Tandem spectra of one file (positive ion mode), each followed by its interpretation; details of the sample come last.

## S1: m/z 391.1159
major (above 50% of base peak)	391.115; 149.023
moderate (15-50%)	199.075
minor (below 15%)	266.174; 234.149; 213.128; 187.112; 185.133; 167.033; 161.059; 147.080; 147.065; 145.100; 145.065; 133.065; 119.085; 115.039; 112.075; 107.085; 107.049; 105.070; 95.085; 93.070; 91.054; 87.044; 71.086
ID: Likely formula C21H20O6 ([M+Na]+, ion C21H20NaO6+). Eluted at 4.1 min.
Peak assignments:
  71.086: C5H11+
  87.044: C4H7O2+
  91.054: C7H7+
  107.049: C7H7O+
  133.065: C9H9O+
  145.065: C10H9O+
  147.065: C6H11O4+
  149.023: C8H5O3+
  167.033: C8H7O4+
  187.112: C13H15O+
  199.075: C13H11O2+
  391.115: precursor
Chance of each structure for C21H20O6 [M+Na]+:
  curcumin, COc1cc(C=CC(=O)CC(=O)C=Cc2ccc(O)c(OC)c2)ccc1O 15%
  something else 85%

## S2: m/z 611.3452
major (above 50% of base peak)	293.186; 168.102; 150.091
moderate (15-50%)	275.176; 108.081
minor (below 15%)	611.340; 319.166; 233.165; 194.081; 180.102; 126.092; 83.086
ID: Tentative composition C33H47N4O7+. Eluted at 4.1 min.
Peak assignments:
  83.086: C6H11+
  108.081: C7H10N+
  126.092: C7H12NO+
  150.091: C9H12NO+
  168.102: C9H14NO2+
  180.102: C10H14NO2+
  194.081: C10H12NO3+
  233.165: C14H21N2O+
  275.176: C16H23N2O2+
  293.186: C16H25N2O3+
  611.340: precursor

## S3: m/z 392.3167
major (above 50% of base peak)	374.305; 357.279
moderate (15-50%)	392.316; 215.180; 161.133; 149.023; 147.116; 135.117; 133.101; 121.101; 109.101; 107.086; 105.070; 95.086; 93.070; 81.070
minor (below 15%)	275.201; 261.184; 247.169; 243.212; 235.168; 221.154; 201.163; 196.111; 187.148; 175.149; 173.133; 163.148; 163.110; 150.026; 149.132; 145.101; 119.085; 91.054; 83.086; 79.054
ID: Tentatively CC(CCC(=O)O)C1CCC2C3C(O)CC4CC(N)CCC4(C)C3CCC12C or a related isomer (C24H41NO3, [M+H]+). Likely class: Steroids and steroid derivatives. Eluted at 4.2 min.
Peak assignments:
  79.054: C6H7+
  81.070: C6H9+
  83.086: C6H11+
  91.054: C7H7+
  93.070: C7H9+
  95.086: C7H11+
  105.070: C8H9+
  107.086: C8H11+
  109.101: C8H13+
  119.085: C9H11+
  133.101: C10H13+
  145.101: C11H13+
  147.116: C11H15+
  149.023: C8H5O3+
  149.132: C11H17+
  161.133: C12H17+
  163.148: C12H19+
  173.133: C13H17+
  175.149: C13H19+
  187.148: C14H19+
  201.163: C15H21+
  215.180: C16H23+
  221.154: C14H21O2+
  243.212: C18H27+
  247.169: C16H23O2+
  275.201: C18H27O2+
  357.279: C24H37O2+ loss of H2O + NH3
  374.305: C24H40NO2+ loss of H2O
  392.316: precursor
Chance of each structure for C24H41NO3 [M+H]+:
  CC(CCC(=O)O)C1CCC2C3C(O)CC4CC(N)CCC4(C)C3CCC12C 6%
  CC(CCC(=O)O)C1CCC2C3CCC4CC(N)CCC4(C)C3CC(O)C12C 6%
  something else 88%

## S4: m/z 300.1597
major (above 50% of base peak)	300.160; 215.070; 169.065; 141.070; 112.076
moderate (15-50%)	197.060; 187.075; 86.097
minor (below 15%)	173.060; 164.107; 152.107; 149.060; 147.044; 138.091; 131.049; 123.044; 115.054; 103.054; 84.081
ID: [M+H]+ of C18H21NO3; best candidate, uncertain: O=C(C=CC=CC=Cc1ccc(O)c(O)c1)N1CCCCC1. Eluted at 4.3 min.
Peak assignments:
  84.081: C5H10N+
  86.097: C5H12N+
  112.076: C6H10NO+
  131.049: C9H7O+
  138.091: C8H12NO+
  141.070: C11H9+
  149.060: C9H9O2+
  152.107: C9H14NO+
  164.107: C10H14NO+
  169.065: C12H9O+
  173.060: C11H9O2+
  187.075: C12H11O2+
  197.060: C13H9O2+
  215.070: C13H11O3+ loss of C5H11N
  300.160: precursor
Chance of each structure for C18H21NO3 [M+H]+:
  O=C(C=CC=CC=Cc1ccc(O)c(O)c1)N1CCCCC1 55%
  something else 45%

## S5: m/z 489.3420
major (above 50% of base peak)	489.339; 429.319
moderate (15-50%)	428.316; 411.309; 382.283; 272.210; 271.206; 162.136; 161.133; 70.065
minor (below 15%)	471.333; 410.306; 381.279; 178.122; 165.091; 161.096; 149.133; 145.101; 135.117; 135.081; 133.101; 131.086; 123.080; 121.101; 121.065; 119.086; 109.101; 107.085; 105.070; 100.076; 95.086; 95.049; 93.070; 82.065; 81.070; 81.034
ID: By mass alone: 161.133 C12H17+, 149.133 C11H17+, 145.101 C11H13+, 135.081 C9H11O+, 133.101 C10H13+, 131.086 C10H11+, 123.080 C8H11O+, 121.065 C8H9O+, 119.086 C9H11+, 109.101 C8H13+, 107.085 C8H11+, 105.070 C8H9+, 100.076 C5H10NO+, 95.086 C7H11+, 95.049 C6H7O+, 93.070 C7H9+, 82.065 C5H8N+, 81.070 C6H9+, 81.034 C5H5O+, 70.065 C4H8N+. Possible markers: 70.065 (proline immonium). Eluted at 4.3 min.

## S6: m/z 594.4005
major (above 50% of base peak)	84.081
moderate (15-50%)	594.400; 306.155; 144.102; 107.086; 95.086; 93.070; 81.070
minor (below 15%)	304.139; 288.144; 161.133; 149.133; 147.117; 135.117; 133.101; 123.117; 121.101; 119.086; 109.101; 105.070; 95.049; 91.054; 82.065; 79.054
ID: Ranked ion formulas (unconfirmed): C33H56NO8+, score 0.87. Assuming C33H56NO8+: main product ions: 306.155 C13H24NO7+, 304.139 C13H22NO7+, 119.086 C9H11+, 109.101 C8H13+, 107.086 C8H11+, 105.070 C8H9+, 95.086 C7H11+, 93.070 C7H9+, 91.054 C7H7+, 81.070 C6H9+, 79.054 C6H7+. Eluted at 4.4 min.

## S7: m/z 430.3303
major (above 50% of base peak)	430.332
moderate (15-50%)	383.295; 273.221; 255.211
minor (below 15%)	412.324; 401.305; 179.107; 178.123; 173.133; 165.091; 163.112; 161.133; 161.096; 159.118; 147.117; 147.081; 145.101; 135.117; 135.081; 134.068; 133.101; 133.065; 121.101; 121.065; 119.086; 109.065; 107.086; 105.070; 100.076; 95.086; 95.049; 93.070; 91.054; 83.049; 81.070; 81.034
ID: Likely formula C27H43NO3 ([M+H]+, ion C27H44NO3+). Eluted at 4.4 min.
Peak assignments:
  81.034: C5H5O+
  81.070: C6H9+
  83.049: C5H7O+
  91.054: C7H7+
  93.070: C7H9+
  95.049: C6H7O+
  95.086: C7H11+
  100.076: C5H10NO+
  105.070: C8H9+
  107.086: C8H11+
  109.065: C7H9O+
  119.086: C9H11+
  121.065: C8H9O+
  133.065: C9H9O+
  133.101: C10H13+
  135.081: C9H11O+
  145.101: C11H13+
  147.081: C10H11O+
  147.117: C11H15+
  159.118: C12H15+
  161.096: C11H13O+
  161.133: C12H17+
  163.112: C11H15O+
  165.091: C10H13O2+
  173.133: C13H17+
  178.123: C11H16NO+
  179.107: C11H15O2+
  255.211: C19H27+
  273.221: C19H29O+
  383.295: C26H39O2+ loss of CH5NO
  401.305: C26H41O3+ loss of CH3N
  430.332: precursor

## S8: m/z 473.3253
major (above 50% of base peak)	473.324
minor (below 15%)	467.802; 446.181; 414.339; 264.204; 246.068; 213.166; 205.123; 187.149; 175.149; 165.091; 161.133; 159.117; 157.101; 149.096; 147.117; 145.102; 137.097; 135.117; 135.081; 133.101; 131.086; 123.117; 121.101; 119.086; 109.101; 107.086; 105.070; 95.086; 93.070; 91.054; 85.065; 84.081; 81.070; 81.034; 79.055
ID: By mass alone: 165.091 C10H13O2+, 161.133 C12H17+, 159.117 C12H15+, 157.101 C12H13+, 149.096 C10H13O+, 147.117 C11H15+, 145.102 C11H13+, 135.081 C9H11O+, 133.101 C10H13+, 131.086 C10H11+, 123.117 C9H15+, 119.086 C9H11+, 109.101 C8H13+, 107.086 C8H11+, 105.070 C8H9+, 95.086 C7H11+, 93.070 C7H9+, 91.054 C7H7+, 85.065 C5H9O+, 84.081 C5H10N+, 81.070 C6H9+, 81.034 C5H5O+, 79.055 C6H7+. Possible markers: 91.054 (benzyl or tropylium), 84.081 (lysine or pipecolate immonium). Eluted at 4.5 min.

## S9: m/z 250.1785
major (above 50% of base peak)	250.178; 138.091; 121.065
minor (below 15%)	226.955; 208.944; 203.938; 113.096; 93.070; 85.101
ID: Tentatively 13-aminotridec-8-enoic acid, NCCCCC=CCCCCCCC(=O)O or a related isomer (C13H25NO2, [M+Na]+). Another ion of the same compound would help confirm this. Eluted at 4.6 min.
Peak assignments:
  85.101: C6H13+
  93.070: C7H9+
  113.096: C7H13O+
  121.065: C8H9O+
  138.091: C8H12NO+
  250.178: precursor

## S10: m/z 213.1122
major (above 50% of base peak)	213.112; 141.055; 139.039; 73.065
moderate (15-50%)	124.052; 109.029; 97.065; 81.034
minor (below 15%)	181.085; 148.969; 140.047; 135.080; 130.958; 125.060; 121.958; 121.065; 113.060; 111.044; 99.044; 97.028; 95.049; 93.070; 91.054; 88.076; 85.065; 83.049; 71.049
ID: Likely formula C11H16O4 ([M+H]+, ion C11H17O4+). Eluted at 4.6 min.
Peak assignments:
  73.065: C4H9O+
  81.034: C5H5O+
  85.065: C5H9O+
  93.070: C7H9+
  95.049: C6H7O+
  97.065: C6H9O+
  109.029: C6H5O2+
  111.044: C6H7O2+
  113.060: C6H9O2+
  124.052: C7H8O2+•
  125.060: C7H9O2+ loss of C4H8O2
  139.039: C7H7O3+ loss of C4H10O
  141.055: C7H9O3+ loss of C4H8O
  213.112: precursor

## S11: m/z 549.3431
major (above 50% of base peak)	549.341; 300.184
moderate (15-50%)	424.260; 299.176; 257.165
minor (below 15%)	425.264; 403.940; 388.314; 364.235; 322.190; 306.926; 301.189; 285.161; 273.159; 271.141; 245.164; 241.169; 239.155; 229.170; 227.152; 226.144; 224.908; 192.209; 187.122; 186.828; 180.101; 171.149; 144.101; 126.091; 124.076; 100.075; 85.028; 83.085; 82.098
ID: Tentative composition C32H45N4O4+. Eluted at 4.6 min.
Peak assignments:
  83.085: C6H11+
  85.028: C4H5O2+
  100.075: C5H10NO+
  126.091: C7H12NO+
  144.101: C7H14NO2+
  226.144: C12H20NO3+
  241.169: C16H21N2+
  257.165: C16H21N2O+
  285.161: C17H21N2O2+
  299.176: C18H23N2O2+
  300.184: C18H24N2O2+•
  424.260: C25H34N3O3+
  549.341: precursor

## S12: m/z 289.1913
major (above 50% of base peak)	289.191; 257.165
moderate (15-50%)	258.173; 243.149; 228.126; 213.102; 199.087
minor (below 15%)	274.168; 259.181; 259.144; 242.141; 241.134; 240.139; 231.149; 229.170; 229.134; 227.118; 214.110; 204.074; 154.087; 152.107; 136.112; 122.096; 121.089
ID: Tentative composition C17H25N2O2+. A better scan would help confirm this. Eluted at 4.6 min.
Peak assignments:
  122.096: C8H12N+
  227.118: C14H15N2O+ loss of C3H10O
  228.126: C14H16N2O+•
  229.134: C14H17N2O+ loss of C3H8O
  231.149: C14H19N2O+ loss of C3H6O
  243.149: C15H19N2O+ loss of C2H6O
  257.165: C16H21N2O+ loss of CH4O
  258.173: C16H22N2O+•
  259.144: C15H19N2O2+ loss of C2H6
  289.191: precursor

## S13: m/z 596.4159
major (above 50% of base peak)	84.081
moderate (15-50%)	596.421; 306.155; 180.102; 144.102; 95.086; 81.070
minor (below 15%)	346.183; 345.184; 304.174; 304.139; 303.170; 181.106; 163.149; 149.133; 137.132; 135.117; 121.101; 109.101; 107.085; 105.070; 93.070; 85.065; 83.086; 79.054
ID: Ranked ion formulas (unconfirmed): C33H58NO8+, score 0.79. Assuming C33H58NO8+: peaks explained: 306.155 C13H24NO7+, 304.139 C13H22NO7+, 180.102 C10H14NO2+, 149.133 C11H17+, 144.102 C7H14NO2+, 109.101 C8H13+, 107.085 C8H11+, 95.086 C7H11+, 93.070 C7H9+, 84.081 C5H10N+, 81.070 C6H9+, 79.054 C6H7+. Eluted at 4.6 min.

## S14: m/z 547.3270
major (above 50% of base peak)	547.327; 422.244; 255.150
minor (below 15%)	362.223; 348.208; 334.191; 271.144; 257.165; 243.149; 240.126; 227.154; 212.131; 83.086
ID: Likely formula C32H42N4O4 ([M+H]+, ion C32H43N4O4+). Likely class: Tetrapyrroles and derivatives. Eluted at 4.6 min.
Peak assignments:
  83.086: C6H11+
  255.150: C16H19N2O+
  271.144: C16H19N2O2+
  334.191: C21H24N3O+
  362.223: C23H28N3O+
  422.244: C25H32N3O3+
  547.327: precursor

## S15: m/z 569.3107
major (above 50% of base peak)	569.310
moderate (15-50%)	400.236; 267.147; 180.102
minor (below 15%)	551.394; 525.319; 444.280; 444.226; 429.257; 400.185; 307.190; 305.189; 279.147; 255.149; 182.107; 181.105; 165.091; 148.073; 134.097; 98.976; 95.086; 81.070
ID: Likely formula C32H42N4O4 ([M+Na]+, ion C32H42N4NaO4+). Likely class: Tetrapyrroles and derivatives. Another ion of the same compound would help confirm this. Eluted at 4.7 min.
Peak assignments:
  95.086: C7H11+
  134.097: C9H12N+
  148.073: C7H11NNaO+
  165.091: C10H13O2+
  180.102: C10H14NO2+
  255.149: C16H19N2O+
  267.147: C15H20N2NaO+
  279.147: C16H20N2NaO+
  400.236: C24H31N3NaO+
  444.226: C25H31N3NaO3+
  525.319: C31H42N4NaO2+ loss of CO2
  569.310: precursor

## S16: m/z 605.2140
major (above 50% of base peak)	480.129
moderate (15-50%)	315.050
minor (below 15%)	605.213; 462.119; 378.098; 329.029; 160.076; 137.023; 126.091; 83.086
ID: By mass alone: 126.091 C7H12NO+, 83.086 C6H11+. Ranked ion formulas (unconfirmed): C32H33N2O10+, score 0.37. Eluted at 4.7 min.

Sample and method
Listed for the study as a whole: Homo sapiens, Solanum lycopersicum
Mass spectrometer: Q Exactive
Study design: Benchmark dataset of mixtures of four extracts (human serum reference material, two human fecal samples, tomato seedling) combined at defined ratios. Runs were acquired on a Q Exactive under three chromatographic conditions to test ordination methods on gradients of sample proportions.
Group: mixture percent fecal 1_fecal 2_tomato_serum: 50_50_0_0
Extract: 70/30 methanol/water, SPE
Method: C18-polar chromatography, positive mode, Q Exactive
Material: mixture of extracts
Data set: Gradient benchmark dataset for ordination methods (q-Orbitrap data only)
Keywords: non-targeted LC-MS/MS, metabolomics, Benchmarking dataset, Gradient benchmarking dataset
Accession: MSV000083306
